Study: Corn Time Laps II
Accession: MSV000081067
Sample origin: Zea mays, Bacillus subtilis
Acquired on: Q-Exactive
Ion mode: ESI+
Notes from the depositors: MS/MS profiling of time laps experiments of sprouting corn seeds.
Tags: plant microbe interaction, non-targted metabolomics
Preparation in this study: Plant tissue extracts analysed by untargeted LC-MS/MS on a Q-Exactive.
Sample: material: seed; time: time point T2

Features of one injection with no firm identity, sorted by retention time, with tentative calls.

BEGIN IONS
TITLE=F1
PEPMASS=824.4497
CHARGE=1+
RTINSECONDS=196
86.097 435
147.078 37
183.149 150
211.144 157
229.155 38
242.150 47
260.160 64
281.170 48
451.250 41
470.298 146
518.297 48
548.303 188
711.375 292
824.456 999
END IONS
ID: Low-mass fragments fit 86.097 C5H12N+. Commonly read as 86.097 (leucine or isoleucine immonium), though other structures fit.

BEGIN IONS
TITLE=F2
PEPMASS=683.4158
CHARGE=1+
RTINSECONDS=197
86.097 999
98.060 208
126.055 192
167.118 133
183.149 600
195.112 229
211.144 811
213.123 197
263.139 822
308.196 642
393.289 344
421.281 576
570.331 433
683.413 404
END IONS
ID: Low-mass fragments fit 86.097 C5H12N+. Commonly read as 86.097 (leucine or isoleucine immonium), though other structures fit.

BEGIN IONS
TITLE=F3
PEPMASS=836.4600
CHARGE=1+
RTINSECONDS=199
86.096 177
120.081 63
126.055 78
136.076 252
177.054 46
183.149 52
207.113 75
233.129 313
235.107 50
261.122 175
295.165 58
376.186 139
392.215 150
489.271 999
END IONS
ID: Low-mass fragments fit 120.081 C8H10N+, 86.096 C5H12N+. Commonly read as 86.096 (leucine or isoleucine immonium), though other structures fit.

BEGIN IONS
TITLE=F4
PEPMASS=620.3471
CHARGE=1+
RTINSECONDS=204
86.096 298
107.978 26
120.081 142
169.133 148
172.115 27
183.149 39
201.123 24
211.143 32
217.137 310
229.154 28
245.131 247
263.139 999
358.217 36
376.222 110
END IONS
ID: Low-mass fragments fit 120.081 C8H10N+, 86.096 C5H12N+. Commonly read as 86.096 (leucine or isoleucine immonium), though other structures fit.

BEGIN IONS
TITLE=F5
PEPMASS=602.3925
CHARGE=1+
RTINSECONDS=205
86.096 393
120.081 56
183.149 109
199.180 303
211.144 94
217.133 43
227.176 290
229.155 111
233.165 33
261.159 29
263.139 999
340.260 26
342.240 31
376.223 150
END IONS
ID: C32H52N5O6+; most likely C32H51N5O6 as [M+H]+. No structure assigned. Class: Polypeptides. This scan alone may not settle the call. Estimated probability 0.91.
Fragment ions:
- 86.096: C5H12N+
- 120.081: C8H10N+
- 183.149: C10H19N2O+
- 199.180: C11H23N2O+
- 211.144: C11H19N2O2+
- 217.133: C13H17N2O+
- 227.176: C12H23N2O2+
- 229.155: C11H21N2O3+
- 263.139: C14H19N2O3+
- 376.223: C20H30N3O4+

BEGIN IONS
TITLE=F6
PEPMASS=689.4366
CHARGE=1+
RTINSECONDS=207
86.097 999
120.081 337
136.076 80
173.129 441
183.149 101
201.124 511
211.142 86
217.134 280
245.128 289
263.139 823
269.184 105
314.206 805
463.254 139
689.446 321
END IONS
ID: Low-mass fragments fit 120.081 C8H10N+, 86.097 C5H12N+. Commonly read as 120.081 (phenylalanine immonium), 86.097 (leucine or isoleucine immonium), though other structures fit.

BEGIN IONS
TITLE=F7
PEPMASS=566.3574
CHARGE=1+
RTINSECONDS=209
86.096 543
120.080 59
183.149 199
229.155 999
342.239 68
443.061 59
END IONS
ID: Low-mass fragments fit 120.080 C8H10N+, 86.096 C5H12N+. Commonly read as 86.096 (leucine or isoleucine immonium), though other structures fit.

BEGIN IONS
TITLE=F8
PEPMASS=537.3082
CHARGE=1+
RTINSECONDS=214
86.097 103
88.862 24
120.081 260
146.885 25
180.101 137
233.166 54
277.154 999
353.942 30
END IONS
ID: Low-mass fragments fit 120.081 C8H10N+, 86.097 C5H12N+. Commonly read as 120.081 (phenylalanine immonium), though other structures fit.

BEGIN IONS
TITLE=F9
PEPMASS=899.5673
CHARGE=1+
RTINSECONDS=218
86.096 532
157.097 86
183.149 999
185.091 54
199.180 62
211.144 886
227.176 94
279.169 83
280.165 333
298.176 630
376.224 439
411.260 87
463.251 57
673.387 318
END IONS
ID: C46H75N8O10+; most likely C46H74N8O10 as [M+H]+. No structure assigned. Estimated probability 0.83.
Fragment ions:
- 86.096: C5H12N+
- 157.097: C7H13N2O2+
- 183.149: C10H19N2O+
- 185.091: C8H13N2O3+
- 199.180: C11H23N2O+
- 211.144: C11H19N2O2+
- 227.176: C12H23N2O2+
- 280.165: C14H22N3O3+
- 673.387: C29H53N8O10+

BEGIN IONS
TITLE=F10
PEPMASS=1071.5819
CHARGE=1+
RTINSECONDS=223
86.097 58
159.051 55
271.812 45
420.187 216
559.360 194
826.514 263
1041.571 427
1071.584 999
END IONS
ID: Precursor loses CH2O to 1041.571. Low-mass fragments fit 86.097 C5H12N+.

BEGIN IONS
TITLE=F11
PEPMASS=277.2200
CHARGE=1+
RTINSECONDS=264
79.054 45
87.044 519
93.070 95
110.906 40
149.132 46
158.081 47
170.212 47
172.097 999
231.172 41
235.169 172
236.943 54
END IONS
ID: No confident match or formula.

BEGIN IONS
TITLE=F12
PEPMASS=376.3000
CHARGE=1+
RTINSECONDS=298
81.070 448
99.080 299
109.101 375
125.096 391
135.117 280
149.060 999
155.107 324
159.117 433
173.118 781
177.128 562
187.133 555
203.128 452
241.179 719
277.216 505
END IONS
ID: Low-mass fragments fit 159.117 C12H15+, 135.117 C10H15+, 109.101 C8H13+, 81.070 C6H9+.

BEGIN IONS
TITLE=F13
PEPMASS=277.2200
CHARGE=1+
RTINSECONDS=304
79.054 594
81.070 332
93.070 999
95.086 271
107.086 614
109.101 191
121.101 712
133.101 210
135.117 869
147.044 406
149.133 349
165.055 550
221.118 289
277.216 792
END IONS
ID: Unassigned.

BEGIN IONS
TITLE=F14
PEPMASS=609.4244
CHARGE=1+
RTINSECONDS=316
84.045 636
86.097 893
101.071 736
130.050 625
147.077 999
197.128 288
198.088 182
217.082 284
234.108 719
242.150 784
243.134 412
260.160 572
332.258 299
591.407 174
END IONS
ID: C32H57N4O7+; most likely C32H56N4O7 as [M+H]+. No structure assigned. Estimated probability 0.76.
Fragment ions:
- 84.045: C4H6NO+
- 86.097: C5H12N+
- 101.071: C4H9N2O+
- 130.050: C5H8NO3+
- 147.077: C5H11N2O3+
- 197.128: C10H17N2O2+
- 198.088: C8H12N3O3+
- 217.082: C8H13N2O5+
- 234.108: C8H16N3O5+
- 242.150: C11H20N3O3+
- 243.134: C11H19N2O4+
- 260.160: C11H22N3O4+
- 332.258: C21H34NO2+

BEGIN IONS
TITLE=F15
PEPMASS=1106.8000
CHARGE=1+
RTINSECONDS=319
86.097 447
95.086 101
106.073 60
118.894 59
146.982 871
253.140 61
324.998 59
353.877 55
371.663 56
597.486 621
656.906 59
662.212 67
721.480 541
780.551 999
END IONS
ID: Low-mass fragments fit 95.086 C7H11+, 86.097 C5H12N+. Commonly read as 86.097 (leucine or isoleucine immonium), though other structures fit.
